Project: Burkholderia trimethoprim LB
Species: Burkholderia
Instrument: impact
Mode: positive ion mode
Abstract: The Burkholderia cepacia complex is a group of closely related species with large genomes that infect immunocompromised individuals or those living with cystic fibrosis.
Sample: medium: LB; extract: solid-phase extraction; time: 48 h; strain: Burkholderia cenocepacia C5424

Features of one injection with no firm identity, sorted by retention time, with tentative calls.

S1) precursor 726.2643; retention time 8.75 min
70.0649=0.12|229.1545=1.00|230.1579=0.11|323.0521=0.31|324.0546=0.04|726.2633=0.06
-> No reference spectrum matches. No confident formula. By mass alone: 70.0649 C4H8N+.

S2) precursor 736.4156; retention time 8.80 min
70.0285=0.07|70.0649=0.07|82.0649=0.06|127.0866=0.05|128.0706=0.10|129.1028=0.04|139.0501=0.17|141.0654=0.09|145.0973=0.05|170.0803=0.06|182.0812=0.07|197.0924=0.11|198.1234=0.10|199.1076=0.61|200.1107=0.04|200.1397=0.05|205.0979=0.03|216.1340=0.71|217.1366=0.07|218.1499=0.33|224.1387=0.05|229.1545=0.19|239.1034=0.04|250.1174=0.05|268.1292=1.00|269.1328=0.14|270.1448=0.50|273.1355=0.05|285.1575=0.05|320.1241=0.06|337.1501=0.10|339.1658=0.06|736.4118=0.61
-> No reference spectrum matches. Formula candidates: C39H59N3NaO9+, score 0.41. By mass alone: 145.0973 C6H13N2O2+, 141.0654 C6H9N2O2+, 139.0501 C6H7N2O2+, 128.0706 C6H10NO2+, 127.0866 C6H11N2O+, 82.0649 C5H8N+, 70.0649 C4H8N+, 70.0285 C3H4NO+.

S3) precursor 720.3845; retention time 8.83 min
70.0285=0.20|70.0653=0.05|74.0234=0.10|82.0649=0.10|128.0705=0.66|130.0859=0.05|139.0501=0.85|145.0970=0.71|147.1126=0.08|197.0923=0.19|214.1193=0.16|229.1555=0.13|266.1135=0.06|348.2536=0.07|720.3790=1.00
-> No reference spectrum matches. No confident formula. By mass alone: 147.1126 C6H15N2O2+, 145.0970 C6H13N2O2+, 139.0501 C6H7N2O2+, 130.0859 C6H12NO2+, 128.0705 C6H10NO2+, 82.0649 C5H8N+, 74.0234 C2H4NO2+, 70.0653 C4H8N+, 70.0285 C3H4NO+.

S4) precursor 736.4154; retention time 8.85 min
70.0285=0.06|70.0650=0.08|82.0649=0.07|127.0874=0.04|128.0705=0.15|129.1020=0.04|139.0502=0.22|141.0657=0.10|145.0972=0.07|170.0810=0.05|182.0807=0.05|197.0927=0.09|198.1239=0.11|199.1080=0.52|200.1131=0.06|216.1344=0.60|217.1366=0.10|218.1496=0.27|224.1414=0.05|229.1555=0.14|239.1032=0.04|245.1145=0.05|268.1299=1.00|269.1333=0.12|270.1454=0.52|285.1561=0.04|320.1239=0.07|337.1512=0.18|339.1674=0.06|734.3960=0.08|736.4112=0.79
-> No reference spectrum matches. Formula candidates: C39H59N3NaO9+, score 0.43. By mass alone: 145.0972 C6H13N2O2+, 141.0657 C6H9N2O2+, 139.0502 C6H7N2O2+, 128.0705 C6H10NO2+, 82.0649 C5H8N+, 70.0650 C4H8N+, 70.0285 C3H4NO+.

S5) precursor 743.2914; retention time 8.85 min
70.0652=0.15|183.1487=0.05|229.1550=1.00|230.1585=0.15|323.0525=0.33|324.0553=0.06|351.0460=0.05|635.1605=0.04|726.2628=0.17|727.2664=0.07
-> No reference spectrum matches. No confident formula. Losses from the precursor: NH3 to 726.2628. By mass alone: 70.0652 C4H8N+. Often a marker: 70.0652 (proline immonium); isomers are possible.

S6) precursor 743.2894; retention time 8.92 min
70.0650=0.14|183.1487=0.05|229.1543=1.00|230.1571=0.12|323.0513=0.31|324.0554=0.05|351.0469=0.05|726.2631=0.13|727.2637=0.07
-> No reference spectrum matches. No confident formula. Losses from the precursor: NH3 to 726.2631. By mass alone: 70.0650 C4H8N+.

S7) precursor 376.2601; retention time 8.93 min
125.0706=0.03 "C6H9N2O+"|126.0550=0.03 "C6H8NO2+"|208.1438=0.05 "C11H18N3O+"|209.1285=0.16 "C11H17N2O2+"|218.1292=0.07 "C12H16N3O+"|219.1140=0.03|275.1744=0.07 "C16H23N2O2+ (piece *c1cc(NC(=O)C(C)(C)C)cc(NC(=O)C(C)(C)C)c1)"|292.2018=0.19 "C16H26N3O2+ (piece *Nc1cc(NC(=O)C(C)(C)C)cc(NC(=O)C(C)(C)C)c1)"|293.1867=0.06 "C16H25N2O3+"|302.1861=0.12 "C17H24N3O2+"|303.1898=0.02|376.2590=1.00 "C21H34N3O3+ precursor"
-> Likely CC(C)(C)C(=O)Nc1cc(NC(=O)C(C)(C)C)cc(NC(=O)C(C)(C)C)c1 (C21H33N3O3, [M+H]+). Class: Benzene and substituted derivatives. Confidence 0.71.
Candidates for C21H33N3O3 [M+H]+, with the chance of each: CC(C)(C)C(=O)Nc1cc(NC(=O)C(C)(C)C)cc(NC(=O)C(C)(C)C)c1: 71%; not listed: 29%

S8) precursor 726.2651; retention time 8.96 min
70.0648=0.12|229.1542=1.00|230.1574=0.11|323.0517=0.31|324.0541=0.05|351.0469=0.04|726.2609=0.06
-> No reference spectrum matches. No confident formula. By mass alone: 70.0648 C4H8N+.

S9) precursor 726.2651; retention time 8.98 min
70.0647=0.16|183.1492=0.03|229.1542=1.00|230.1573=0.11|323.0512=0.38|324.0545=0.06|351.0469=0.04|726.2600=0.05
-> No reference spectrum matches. No confident formula. By mass alone: 70.0647 C4H8N+. Often a marker: 70.0647 (proline immonium); isomers are possible.

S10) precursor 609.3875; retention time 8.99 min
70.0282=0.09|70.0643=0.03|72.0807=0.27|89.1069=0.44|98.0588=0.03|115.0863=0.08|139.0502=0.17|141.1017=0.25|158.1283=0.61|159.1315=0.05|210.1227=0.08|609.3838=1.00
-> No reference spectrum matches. No confident formula. By mass alone: 158.1283 C7H16N3O+, 141.1017 C7H13N2O+, 139.0502 C6H7N2O2+, 115.0863 C5H11N2O+, 89.1069 C4H13N2+, 72.0807 C4H10N+, 70.0282 C3H4NO+.

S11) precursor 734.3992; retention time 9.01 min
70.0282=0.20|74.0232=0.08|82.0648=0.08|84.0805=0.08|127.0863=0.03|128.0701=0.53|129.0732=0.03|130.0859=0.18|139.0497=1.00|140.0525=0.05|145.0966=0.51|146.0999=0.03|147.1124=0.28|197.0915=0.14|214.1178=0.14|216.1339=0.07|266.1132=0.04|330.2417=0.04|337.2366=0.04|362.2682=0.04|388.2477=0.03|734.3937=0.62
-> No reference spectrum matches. Formula candidates: C39H57N3NaO9+, score 0.48. By mass alone: 147.1124 C6H15N2O2+, 145.0966 C6H13N2O2+, 139.0497 C6H7N2O2+, 130.0859 C6H12NO2+, 128.0701 C6H10NO2+, 84.0805 C5H10N+, 82.0648 C5H8N+, 74.0232 C2H4NO2+, 70.0282 C3H4NO+.

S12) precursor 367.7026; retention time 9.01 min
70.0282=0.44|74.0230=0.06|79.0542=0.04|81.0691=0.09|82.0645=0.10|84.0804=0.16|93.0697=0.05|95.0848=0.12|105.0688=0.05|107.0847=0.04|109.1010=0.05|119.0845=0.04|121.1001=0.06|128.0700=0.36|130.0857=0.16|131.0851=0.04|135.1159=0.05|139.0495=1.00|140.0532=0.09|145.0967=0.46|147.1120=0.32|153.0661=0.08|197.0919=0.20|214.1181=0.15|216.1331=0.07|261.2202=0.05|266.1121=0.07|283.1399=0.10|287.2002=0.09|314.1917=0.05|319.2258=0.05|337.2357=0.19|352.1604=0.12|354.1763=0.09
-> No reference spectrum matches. No confident formula. By mass alone: 153.0661 C7H9N2O2+, 147.1120 C6H15N2O2+, 145.0967 C6H13N2O2+, 139.0495 C6H7N2O2+, 109.1010 C8H13+, 95.0848 C7H11+, 84.0804 C5H10N+, 82.0645 C5H8N+, 74.0230 C2H4NO2+, 70.0282 C3H4NO+. Often a marker: 84.0804 (lysine or pipecolate immonium); isomers are possible.

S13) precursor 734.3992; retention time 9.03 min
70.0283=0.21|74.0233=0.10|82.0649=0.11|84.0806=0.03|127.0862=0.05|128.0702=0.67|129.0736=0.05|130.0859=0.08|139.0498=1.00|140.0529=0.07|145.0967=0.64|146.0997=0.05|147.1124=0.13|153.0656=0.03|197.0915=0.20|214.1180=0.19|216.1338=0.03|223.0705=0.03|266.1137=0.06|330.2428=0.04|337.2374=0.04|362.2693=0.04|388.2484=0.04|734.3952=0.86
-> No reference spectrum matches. No confident formula. By mass alone: 147.1124 C6H15N2O2+, 145.0967 C6H13N2O2+, 139.0498 C6H7N2O2+, 130.0859 C6H12NO2+, 128.0702 C6H10NO2+, 127.0862 C6H11N2O+, 82.0649 C5H8N+, 74.0233 C2H4NO2+, 70.0283 C3H4NO+.

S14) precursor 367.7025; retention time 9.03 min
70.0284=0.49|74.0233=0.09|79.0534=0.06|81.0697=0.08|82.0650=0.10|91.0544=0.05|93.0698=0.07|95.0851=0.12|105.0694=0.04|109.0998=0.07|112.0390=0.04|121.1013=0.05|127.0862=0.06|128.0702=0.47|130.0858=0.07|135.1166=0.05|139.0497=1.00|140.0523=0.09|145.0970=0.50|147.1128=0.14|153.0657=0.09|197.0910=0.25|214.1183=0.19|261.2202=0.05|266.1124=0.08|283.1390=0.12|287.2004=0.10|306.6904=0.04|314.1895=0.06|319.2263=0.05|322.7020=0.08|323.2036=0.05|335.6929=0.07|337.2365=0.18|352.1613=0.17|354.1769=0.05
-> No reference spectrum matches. No confident formula. By mass alone: 153.0657 C7H9N2O2+, 147.1128 C6H15N2O2+, 145.0970 C6H13N2O2+, 139.0497 C6H7N2O2+, 135.1166 C10H15+, 130.0858 C6H12NO2+, 128.0702 C6H10NO2+, 127.0862 C6H11N2O+, 121.1013 C9H13+, 95.0851 C7H11+, 93.0698 C7H9+, 91.0544 C7H7+, 82.0650 C5H8N+, 81.0697 C6H9+, 74.0233 C2H4NO2+, 70.0284 C3H4NO+.

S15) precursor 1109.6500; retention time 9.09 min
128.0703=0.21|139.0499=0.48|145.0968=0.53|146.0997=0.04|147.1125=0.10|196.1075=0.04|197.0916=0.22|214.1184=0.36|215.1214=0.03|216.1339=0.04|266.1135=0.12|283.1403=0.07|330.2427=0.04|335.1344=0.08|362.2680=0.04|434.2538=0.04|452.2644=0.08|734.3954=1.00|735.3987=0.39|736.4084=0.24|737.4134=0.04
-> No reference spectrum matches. No confident formula. By mass alone: 147.1125 C6H15N2O2+, 145.0968 C6H13N2O2+, 139.0499 C6H7N2O2+, 128.0703 C6H10NO2+.

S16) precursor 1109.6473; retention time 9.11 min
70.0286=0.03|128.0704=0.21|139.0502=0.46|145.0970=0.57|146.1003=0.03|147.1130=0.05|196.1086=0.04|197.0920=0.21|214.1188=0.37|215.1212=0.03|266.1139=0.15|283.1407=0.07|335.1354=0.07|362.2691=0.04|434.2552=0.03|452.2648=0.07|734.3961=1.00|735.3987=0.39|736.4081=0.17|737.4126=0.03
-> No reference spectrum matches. No confident formula. By mass alone: 145.0970 C6H13N2O2+, 139.0502 C6H7N2O2+, 128.0704 C6H10NO2+.
